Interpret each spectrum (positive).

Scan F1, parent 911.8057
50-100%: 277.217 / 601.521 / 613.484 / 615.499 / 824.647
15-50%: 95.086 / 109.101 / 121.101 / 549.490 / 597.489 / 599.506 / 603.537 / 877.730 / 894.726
Ion formula probably C54H107N2O8+. The call may need more than this one scan. The spectrum may be mixed. Eluted at 13.9 min. Energy setting: 35.

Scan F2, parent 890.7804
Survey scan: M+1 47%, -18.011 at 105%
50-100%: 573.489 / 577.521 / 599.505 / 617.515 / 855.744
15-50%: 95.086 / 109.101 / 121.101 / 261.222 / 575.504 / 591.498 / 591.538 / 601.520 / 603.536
C55H104NO7+; most likely C55H100O7 as [M+NH4]+. No structure assigned. Class: Glycerolipids. (p = 0.95). Eluted at 13.9 min. Energy setting: 35.
Peak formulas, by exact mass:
- 855.744 = C55H99O6+ (H2O + NH3 lost)
- 617.515 = C39H69O5+
- 603.536 = C39H71O4+
- 601.520 = C39H69O4+
- 591.498 = C37H67O5+
- 577.521 = C37H69O4+
- 575.504 = C37H67O4+
- 573.489 = C37H65O4+
- 261.222 = C18H29O+
- 109.101 = C8H13+
- 95.086 = C7H11+

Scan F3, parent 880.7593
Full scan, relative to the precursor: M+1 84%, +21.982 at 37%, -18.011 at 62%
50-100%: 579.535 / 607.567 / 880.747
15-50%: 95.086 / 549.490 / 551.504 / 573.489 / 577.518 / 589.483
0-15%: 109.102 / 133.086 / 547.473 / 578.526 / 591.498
C53H102NO8+; most likely C53H98O8 as [M+NH4]+. No structure assigned. Class: Glycerolipids. This scan alone may not settle the call. (p = 0.85). Eluted at 13.9 min. Energy setting: 35.
Peak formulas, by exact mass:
- 607.567 = C39H75O4+
- 591.498 = C37H67O5+
- 579.535 = C37H71O4+
- 577.518 = C37H69O4+
- 551.504 = C35H67O4+
- 549.490 = C35H65O4+
- 547.473 = C35H63O4+
- 109.102 = C8H13+
- 95.086 = C7H11+

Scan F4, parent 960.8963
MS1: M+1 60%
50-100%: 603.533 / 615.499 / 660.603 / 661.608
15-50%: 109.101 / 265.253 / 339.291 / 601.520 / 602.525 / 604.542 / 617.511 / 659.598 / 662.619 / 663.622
The ion is C61H118NO6+. (p = 0.99). Eluted at 13.9 min. Energy setting: 35.
Peak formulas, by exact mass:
- 660.603 = C43H80O4+•
- 659.598 = C43H79O4+
- 604.542 = C39H72O4+•
- 603.533 = C39H71O4+
- 602.525 = C39H70O4+•
- 339.291 = C24H37N+•
- 265.253 = C18H33O+
- 109.101 = C8H13+

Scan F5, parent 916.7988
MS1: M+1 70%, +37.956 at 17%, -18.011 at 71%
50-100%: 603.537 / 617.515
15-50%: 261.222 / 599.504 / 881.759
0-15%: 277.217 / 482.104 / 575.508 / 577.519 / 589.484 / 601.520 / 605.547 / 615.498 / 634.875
C57H106NO7+; most likely C57H102O7 as [M+NH4]+. No structure assigned. Class: Glycerolipids. (p = 0.90). Eluted at 13.9 min. Energy setting: 35.
Peak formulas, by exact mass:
- 881.759 = C57H101O6+ (H2O + NH3 lost)
- 617.515 = C39H69O5+
- 615.498 = C39H67O5+
- 603.537 = C39H71O4+
- 601.520 = C39H69O4+
- 599.504 = C39H67O4+
- 589.484 = C37H65O5+
- 577.519 = C37H69O4+
- 277.217 = C18H29O2+
- 261.222 = C18H29O+

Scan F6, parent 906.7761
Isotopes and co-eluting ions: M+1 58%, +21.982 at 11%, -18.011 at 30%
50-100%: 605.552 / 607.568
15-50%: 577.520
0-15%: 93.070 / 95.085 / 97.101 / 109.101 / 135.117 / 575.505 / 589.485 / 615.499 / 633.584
Ion formula probably C55H104NO8+. Eluted at 13.9 min. Energy setting: 35.
Peak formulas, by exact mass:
- 633.584 = C41H77O4+
- 607.568 = C39H75O4+
- 605.552 = C39H73O4+
- 589.485 = C37H65O5+
- 577.520 = C37H69O4+
- 575.505 = C37H67O4+
- 109.101 = C8H13+
- 97.101 = C7H13+
- 95.085 = C7H11+
- 93.070 = C7H9+

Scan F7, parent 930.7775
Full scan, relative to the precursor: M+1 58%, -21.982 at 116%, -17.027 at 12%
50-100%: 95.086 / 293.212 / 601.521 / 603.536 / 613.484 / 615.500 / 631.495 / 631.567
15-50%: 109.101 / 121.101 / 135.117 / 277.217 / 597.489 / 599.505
Ion formula probably C57H104NO8+. Eluted at 13.9 min. Energy setting: 35.
Peak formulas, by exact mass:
- 631.567 = C41H75O4+
- 631.495 = C39H67O6+
- 615.500 = C39H67O5+
- 613.484 = C39H65O5+
- 603.536 = C39H71O4+
- 601.521 = C39H69O4+
- 599.505 = C39H67O4+
- 597.489 = C39H65O4+
- 293.212 = C18H29O3+
- 277.217 = C18H29O2+
- 109.101 = C8H13+
- 95.086 = C7H11+

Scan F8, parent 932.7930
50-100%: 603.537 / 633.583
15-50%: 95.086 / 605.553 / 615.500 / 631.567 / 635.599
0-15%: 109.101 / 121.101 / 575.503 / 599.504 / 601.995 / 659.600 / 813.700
Ion formula probably C57H106NO8+. The spectrum may be mixed. Eluted at 13.9 min. Energy setting: 35.
Peak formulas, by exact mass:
- 659.600 = C43H79O4+
- 635.599 = C41H79O4+
- 633.583 = C41H77O4+
- 631.567 = C41H75O4+
- 615.500 = C39H67O5+
- 605.553 = C39H73O4+
- 603.537 = C39H71O4+
- 599.504 = C39H67O4+
- 575.503 = C37H67O4+
- 109.101 = C8H13+
- 95.086 = C7H11+

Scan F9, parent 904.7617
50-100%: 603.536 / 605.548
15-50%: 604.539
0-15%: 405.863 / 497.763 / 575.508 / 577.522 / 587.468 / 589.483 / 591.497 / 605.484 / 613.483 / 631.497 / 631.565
Ion formula probably C55H102NO8+. The spectrum may be mixed. Eluted at 13.9 min. Energy setting: 35.
Peak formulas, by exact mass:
- 631.565 = C41H75O4+
- 605.548 = C39H73O4+
- 603.536 = C39H71O4+
- 591.497 = C37H67O5+
- 589.483 = C37H65O5+
- 587.468 = C37H63O5+
- 577.522 = C37H69O4+

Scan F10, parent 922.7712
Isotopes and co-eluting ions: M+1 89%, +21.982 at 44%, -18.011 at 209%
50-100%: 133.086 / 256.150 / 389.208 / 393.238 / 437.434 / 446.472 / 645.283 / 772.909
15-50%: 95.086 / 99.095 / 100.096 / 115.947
Ion formula probably C55H104NO9+. This scan alone may not settle the call. Eluted at 13.9 min. Energy setting: 35.

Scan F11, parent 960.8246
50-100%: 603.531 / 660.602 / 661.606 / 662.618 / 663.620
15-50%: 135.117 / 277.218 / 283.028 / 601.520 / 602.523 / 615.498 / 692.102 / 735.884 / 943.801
Ion formula probably C59H110NO8+. The call may need more than this one scan. The spectrum may be mixed. Eluted at 13.9 min. Energy setting: 35.

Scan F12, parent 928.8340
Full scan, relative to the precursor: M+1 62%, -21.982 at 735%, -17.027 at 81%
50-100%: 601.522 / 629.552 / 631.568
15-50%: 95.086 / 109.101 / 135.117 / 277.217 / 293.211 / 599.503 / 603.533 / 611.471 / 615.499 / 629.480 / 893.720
The ion is C57H111NNaO6+. Another ion of the same compound would help confirm this. Eluted at 13.9 min. Energy setting: 35.

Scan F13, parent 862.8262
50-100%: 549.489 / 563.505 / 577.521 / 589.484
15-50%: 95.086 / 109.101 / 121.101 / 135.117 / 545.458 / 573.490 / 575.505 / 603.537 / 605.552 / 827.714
C55H108NO5+; most likely C55H104O5 as [M+NH4]+. No structure assigned. Class: Glycerolipids. This scan alone may not settle the call. (p = 0.79) The spectrum may be mixed. Eluted at 13.9 min. Energy setting: 35.
Peak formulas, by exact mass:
- 605.552 = C39H73O4+
- 577.521 = C37H69O4+
- 563.505 = C36H67O4+
- 549.489 = C35H65O4+
- 109.101 = C8H13+
- 95.086 = C7H11+

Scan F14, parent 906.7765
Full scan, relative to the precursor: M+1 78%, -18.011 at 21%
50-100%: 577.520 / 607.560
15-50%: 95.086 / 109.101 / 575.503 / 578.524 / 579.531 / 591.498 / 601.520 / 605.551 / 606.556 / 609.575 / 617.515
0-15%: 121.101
Ion formula probably C55H104NO8+. Eluted at 14.0 min. Energy setting: 35.
Peak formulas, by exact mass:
- 617.515 = C39H69O5+
- 605.551 = C39H73O4+
- 601.520 = C39H69O4+
- 591.498 = C37H67O5+
- 577.520 = C37H69O4+
- 575.503 = C37H67O4+
- 109.101 = C8H13+
- 95.086 = C7H11+

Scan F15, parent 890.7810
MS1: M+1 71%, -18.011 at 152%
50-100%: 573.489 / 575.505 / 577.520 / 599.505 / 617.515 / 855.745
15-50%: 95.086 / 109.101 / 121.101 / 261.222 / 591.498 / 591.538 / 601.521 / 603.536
C55H104NO7+; most likely C55H100O7 as [M+NH4]+. No structure assigned. (p = 0.94). Eluted at 14.0 min. Energy setting: 35.
Peak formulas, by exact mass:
- 855.745 = C55H99O6+ (H2O + NH3 lost)
- 617.515 = C39H69O5+
- 603.536 = C39H71O4+
- 601.521 = C39H69O4+
- 591.498 = C37H67O5+
- 577.520 = C37H69O4+
- 575.505 = C37H67O4+
- 573.489 = C37H65O4+
- 261.222 = C18H29O+
- 109.101 = C8H13+
- 95.086 = C7H11+

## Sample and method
Organism: Homo sapiens
MS platform: Obitrap ID-X Tribrid
Time: 2-10 days (fresh, pre-placement)
Method: reversed-phase C18, positive ESI, lipidomics
Material: tibial bone
Decomposition stage: Fresh
Clinical group: deceased body donor
Title: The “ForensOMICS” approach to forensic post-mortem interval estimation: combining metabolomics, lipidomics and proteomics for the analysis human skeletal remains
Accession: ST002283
